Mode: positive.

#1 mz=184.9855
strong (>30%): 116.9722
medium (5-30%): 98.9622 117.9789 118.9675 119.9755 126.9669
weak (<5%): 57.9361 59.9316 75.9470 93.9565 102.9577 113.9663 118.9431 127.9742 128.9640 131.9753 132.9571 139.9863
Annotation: Reads as inorganic or metal-containing ion. Retention 560 s.

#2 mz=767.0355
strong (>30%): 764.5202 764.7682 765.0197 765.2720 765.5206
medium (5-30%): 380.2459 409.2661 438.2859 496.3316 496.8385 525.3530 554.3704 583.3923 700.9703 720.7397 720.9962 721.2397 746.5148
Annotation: Mass differences fit C2H6O to 720.9962. Retention 532 s.

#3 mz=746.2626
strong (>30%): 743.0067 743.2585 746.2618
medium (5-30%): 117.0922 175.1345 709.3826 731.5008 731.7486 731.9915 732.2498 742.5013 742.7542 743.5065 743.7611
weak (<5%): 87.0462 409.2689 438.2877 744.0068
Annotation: Low-mass fragments fit 117.0922 C6H13O2+. Retention 523 s.

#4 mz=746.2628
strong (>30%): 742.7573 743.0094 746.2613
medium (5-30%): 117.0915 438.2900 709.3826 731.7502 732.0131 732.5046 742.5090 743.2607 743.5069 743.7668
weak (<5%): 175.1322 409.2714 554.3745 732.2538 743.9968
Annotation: Low-mass fragments fit 117.0915 C6H13O2+. Retention 524 s.

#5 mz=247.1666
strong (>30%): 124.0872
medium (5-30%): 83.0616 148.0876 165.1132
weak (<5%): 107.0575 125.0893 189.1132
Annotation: Tentative composition C12H19N6+. Retention 560 s.
Annotated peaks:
83.0616: C4H7N2+
124.0872: C6H10N3+
148.0876: C8H10N3+ (loss of C4H9N3)
165.1132: C8H13N4+ (loss of C4H6N2)

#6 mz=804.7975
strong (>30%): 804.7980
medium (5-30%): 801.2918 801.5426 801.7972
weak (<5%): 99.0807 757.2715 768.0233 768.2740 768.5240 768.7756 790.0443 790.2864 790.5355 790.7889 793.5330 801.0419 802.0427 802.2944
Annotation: Mass differences fit 2 H2O to 768.7756. Retention 548 s.

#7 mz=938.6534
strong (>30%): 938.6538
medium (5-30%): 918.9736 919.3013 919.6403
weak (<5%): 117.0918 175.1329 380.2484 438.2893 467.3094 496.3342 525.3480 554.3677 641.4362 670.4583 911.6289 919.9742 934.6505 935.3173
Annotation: Low-mass fragments fit 117.0918 C6H13O2+. Retention 525 s.

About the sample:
MS platform: impact HD
Run type: pooled QC
Data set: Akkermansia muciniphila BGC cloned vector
